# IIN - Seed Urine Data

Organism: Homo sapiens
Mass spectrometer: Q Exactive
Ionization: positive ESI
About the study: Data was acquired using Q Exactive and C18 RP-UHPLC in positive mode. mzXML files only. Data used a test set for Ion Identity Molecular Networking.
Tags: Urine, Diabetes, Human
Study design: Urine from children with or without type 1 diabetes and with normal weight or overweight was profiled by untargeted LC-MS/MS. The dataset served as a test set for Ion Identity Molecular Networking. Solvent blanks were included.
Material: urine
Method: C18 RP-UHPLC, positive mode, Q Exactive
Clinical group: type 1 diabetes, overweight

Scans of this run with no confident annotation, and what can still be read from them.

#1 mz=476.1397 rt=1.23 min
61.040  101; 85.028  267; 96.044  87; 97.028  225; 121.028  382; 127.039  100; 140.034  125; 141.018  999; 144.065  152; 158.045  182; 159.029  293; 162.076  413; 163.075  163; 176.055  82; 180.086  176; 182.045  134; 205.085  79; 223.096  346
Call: Ion C19H26NO13+, likely [M+H]+ of C19H25NO13; structure open.
Annotated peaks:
- 85.028 = C4H5O2+
- 96.044 = C5H6NO+
- 97.028 = C5H5O2+
- 121.028 = C7H5O2+
- 127.039 = C6H7O3+
- 140.034 = C6H6NO3+
- 141.018 = C6H5O4+
- 144.065 = C6H10NO3+
- 158.045 = C6H8NO4+
- 159.029 = C6H7O5+
- 162.076 = C6H12NO4+
- 163.075 = C10H11O2+
- 176.055 = C6H10NO5+
- 180.086 = C6H14NO5+
- 182.045 = C8H8NO4+
- 205.085 = C12H13O3+
- 223.096 = C12H15O4+

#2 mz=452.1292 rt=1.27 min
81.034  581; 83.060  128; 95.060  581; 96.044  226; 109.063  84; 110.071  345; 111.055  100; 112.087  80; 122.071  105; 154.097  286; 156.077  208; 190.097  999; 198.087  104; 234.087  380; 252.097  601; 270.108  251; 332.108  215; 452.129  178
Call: Tentative composition C19H22N3O10+.
Annotated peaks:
- 81.034 = C5H5O+
- 83.060 = C4H7N2+
- 95.060 = C5H7N2+
- 96.044 = C5H6NO+
- 110.071 = C5H8N3+
- 111.055 = C5H7N2O+
- 112.087 = C5H10N3+
- 122.071 = C6H8N3+
- 154.097 = C7H12N3O+
- 156.077 = C6H10N3O2+
- 190.097 = C10H12N3O+
- 198.087 = C8H12N3O3+
- 234.087 = C11H12N3O3+
- 252.097 = C11H14N3O4+
- 270.108 = C11H16N3O5+ loss of C8H6O5
- 332.108 = C12H18N3O8+ loss of C7H4O2
- 452.129 = precursor

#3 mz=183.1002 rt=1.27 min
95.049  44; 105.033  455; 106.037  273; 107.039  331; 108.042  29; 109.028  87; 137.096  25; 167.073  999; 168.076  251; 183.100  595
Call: Tentative composition C10H15O3+. May be an in-source fragment.

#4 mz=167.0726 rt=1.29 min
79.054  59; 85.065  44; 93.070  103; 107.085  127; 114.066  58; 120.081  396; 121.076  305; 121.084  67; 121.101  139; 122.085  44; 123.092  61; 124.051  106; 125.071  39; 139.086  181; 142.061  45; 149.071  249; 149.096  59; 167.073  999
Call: No formula scored well. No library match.

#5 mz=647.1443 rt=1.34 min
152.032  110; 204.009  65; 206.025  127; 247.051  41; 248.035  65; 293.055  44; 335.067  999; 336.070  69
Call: [2M+Na]+ of C13H16N2O5S; best candidate, uncertain: Acetaminophen mercapturate, CC(=O)Nc1ccc(O)c(SCC(NC(C)=O)C(=O)O)c1. Class: Carboxylic acids and derivatives. This ion alone may not settle the call.

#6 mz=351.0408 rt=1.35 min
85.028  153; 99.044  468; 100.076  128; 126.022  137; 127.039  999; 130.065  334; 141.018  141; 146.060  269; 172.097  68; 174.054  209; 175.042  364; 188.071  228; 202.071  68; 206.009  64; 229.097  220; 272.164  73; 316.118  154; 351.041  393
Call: By mass alone: 130.065 C9H8N+, 127.039 C6H7O3+, 100.076 C5H10NO+, 99.044 C5H7O2+, 85.028 C4H5O2+. No formula scored well. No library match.

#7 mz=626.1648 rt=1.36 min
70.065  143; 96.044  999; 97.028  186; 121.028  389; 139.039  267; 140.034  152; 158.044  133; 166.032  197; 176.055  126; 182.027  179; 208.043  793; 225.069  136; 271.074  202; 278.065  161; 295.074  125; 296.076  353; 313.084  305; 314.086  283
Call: By mass alone: 140.034 C6H6NO3+, 97.028 C5H5O2+, 96.044 C5H6NO+, 70.065 C4H8N+. No formula scored well. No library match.

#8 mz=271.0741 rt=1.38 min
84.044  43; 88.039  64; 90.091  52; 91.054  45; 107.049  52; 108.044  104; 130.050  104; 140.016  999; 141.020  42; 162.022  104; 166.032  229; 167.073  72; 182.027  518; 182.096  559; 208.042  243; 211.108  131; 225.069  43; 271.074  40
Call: [M+H]+ of C11H14N2O4S; best candidate, uncertain: 3-(Cystein-S-yl)paracetamol, CC(=O)Nc1ccc(O)c(SCC(N)C(=O)O)c1. Class: Carboxylic acids and derivatives.
Annotated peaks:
- 84.044 = C4H6NO+ loss of C7H9NO3S
- 88.039 = C3H6NO2+ loss of C8H9NO2S
- 91.054 = C7H7+ loss of C4H8N2O4S
- 107.049 = C7H7O+ loss of C4H8N2O3S
- 108.044 = C6H6NO+ loss of C5H9NO3S
- 130.050 = C5H8NO3+ loss of C6H7NOS
- 140.016 = C6H6NOS+ loss of C5H9NO3
- 162.022 = C5H8NO3S+ loss of C6H7NO
- 166.032 = C8H8NOS+ loss of C3H7NO3
- 182.027 = C8H8NO2S+ loss of C3H7NO2
- 208.042 = C10H10NO2S+ loss of CH5NO2
- 211.108 = C10H15N2O3+ loss of COS
- 225.069 = C10H13N2O2S+ loss of CH2O2
- 271.074 = precursor
Structure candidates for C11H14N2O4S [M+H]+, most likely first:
- 3-(Cystein-S-yl)paracetamol, CC(=O)Nc1ccc(O)c(SCC(N)C(=O)O)c1: 60%
- other: 40%

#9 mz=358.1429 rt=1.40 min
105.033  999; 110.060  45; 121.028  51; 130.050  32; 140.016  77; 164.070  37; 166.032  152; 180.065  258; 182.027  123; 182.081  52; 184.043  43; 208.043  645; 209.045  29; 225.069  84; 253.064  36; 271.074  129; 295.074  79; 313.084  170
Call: Mass differences fit C2H7N to 313.084. Candidate ion formulas, none certain: C15H24N3O5S+ (98% of fragment height). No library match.

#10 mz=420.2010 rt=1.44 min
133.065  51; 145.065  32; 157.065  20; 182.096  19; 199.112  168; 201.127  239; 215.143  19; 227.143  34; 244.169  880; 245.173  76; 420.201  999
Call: [M+H]+ of C22H29NO7; a weak lead is O=C(O)C1OC(Oc2ccc3c(c2)C24CCCCC2C(C3)NCC4)C(O)C(O)C1O or something close to it. Class: Morphinans.
Annotated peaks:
- 133.065 = C9H9O+
- 199.112 = C14H15O+
- 201.127 = C14H17O+
- 244.169 = C16H22NO+ loss of C6H8O6
- 420.201 = precursor
Structure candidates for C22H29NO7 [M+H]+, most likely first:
- O=C(O)C1OC(Oc2ccc3c(c2)C24CCCCC2C(C3)NCC4)C(O)C(O)C1O: 67%
- O=C(O)C1OC(Oc2ccc3c(c2)C24CCNC(CC2)CC4CC3)C(O)C(O)C1O: 4%
- other: 29%

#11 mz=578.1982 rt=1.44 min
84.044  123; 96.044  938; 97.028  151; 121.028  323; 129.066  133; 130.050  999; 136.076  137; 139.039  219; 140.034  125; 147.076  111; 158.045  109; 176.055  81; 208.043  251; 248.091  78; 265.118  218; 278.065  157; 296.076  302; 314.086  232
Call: By mass alone: 147.076 C5H11N2O3+, 140.034 C6H6NO3+, 139.039 C7H7O3+, 136.076 C8H10NO+, 130.050 C5H8NO3+, 129.066 C5H9N2O2+, 97.028 C5H5O2+, 96.044 C5H6NO+, 84.044 C4H6NO+. No formula scored well. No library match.

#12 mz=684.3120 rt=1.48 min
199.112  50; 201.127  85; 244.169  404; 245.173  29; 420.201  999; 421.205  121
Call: Candidate ion formulas, none certain: C33H51NO12P+ (94% of fragment height). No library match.

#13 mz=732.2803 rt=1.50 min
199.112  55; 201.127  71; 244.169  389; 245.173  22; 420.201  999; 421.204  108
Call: Candidate ion formulas, none certain: C43H42NO10+ (94% of fragment height). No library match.

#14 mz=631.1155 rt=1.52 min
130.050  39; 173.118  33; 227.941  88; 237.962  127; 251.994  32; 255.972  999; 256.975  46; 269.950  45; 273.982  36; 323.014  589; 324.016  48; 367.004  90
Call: No formula scored well. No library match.

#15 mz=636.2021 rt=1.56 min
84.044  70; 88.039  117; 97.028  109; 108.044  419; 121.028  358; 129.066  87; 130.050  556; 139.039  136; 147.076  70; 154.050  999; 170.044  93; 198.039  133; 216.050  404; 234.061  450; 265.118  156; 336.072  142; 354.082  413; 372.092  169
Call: By mass alone: 154.050 C7H8NO3+, 147.076 C5H11N2O3+, 139.039 C7H7O3+, 130.050 C5H8NO3+, 129.066 C5H9N2O2+, 108.044 C6H6NO+, 97.028 C5H5O2+, 88.039 C3H6NO2+, 84.044 C4H6NO+. Candidate ion formulas, none certain: C28H34N3O14+ (100% of fragment height). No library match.
